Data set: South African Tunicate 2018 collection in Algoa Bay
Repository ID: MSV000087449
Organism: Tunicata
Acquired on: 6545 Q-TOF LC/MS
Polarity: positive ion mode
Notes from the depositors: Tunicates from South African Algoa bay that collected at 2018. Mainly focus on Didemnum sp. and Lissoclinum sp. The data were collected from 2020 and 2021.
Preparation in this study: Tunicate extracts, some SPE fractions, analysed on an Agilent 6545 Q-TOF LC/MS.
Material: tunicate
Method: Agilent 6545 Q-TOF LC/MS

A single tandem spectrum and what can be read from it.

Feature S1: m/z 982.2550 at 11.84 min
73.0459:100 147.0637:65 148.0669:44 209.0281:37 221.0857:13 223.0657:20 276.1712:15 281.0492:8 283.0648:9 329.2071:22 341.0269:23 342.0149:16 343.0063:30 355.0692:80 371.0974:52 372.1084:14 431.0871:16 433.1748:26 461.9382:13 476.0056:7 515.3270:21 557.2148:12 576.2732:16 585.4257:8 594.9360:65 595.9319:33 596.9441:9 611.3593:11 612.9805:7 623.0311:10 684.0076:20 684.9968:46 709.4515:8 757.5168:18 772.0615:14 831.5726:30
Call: Reads as siloxane background ion. A better scan would help confirm this.
